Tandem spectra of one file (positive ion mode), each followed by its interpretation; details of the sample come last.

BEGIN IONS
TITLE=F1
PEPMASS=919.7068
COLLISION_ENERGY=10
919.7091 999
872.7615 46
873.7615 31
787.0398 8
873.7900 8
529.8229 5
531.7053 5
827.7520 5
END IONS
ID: Ion formula probably C57H100KO6+. This ion alone may not settle the call. RT = 721 s

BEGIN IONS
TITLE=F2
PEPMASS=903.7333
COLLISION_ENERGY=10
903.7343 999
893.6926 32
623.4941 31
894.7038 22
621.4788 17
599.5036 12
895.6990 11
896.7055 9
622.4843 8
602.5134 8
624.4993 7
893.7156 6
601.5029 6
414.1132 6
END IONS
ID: Ion formula C57H100NaO6+; adduct and structure open. This scan alone may not settle the call. RT = 721 s

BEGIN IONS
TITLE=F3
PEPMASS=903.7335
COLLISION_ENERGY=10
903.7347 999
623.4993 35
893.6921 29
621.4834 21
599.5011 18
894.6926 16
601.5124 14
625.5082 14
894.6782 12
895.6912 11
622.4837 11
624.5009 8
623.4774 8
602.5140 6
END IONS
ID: C57H100NaO6+; most likely C57H100O6 as [M+Na]+. No structure assigned. RT = 722 s

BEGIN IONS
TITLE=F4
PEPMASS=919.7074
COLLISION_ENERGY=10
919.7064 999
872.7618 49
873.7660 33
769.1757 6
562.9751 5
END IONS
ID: Ion formula probably C57H100KO6+. This ion alone may not settle the call. RT = 723 s

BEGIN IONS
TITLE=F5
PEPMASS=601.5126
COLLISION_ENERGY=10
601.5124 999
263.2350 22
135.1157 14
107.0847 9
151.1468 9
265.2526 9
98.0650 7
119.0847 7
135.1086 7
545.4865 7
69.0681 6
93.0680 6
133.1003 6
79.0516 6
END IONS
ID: Ion formula probably C39H69O4+. This scan alone may not settle the call. Confidence 0.73. RT = 722 s

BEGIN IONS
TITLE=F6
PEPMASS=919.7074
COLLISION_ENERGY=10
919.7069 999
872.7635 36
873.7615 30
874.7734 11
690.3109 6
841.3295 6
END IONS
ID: Ion formula probably C57H100KO6+. This ion alone may not settle the call. RT = 722 s

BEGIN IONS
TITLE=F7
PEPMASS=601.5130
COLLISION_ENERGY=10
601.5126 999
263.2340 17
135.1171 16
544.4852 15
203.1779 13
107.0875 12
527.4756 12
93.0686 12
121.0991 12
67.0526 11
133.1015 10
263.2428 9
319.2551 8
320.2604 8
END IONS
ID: Ion formula probably C39H69O4+. RT = 721 s

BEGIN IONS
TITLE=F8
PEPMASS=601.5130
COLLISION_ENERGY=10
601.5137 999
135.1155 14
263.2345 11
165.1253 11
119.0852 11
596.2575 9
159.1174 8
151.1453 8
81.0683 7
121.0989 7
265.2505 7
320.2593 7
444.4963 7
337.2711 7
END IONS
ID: Ion formula probably C39H69O4+. This scan alone may not settle the call. RT = 720 s

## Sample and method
Mass spectrometer: Waters SYNAPT G2-S
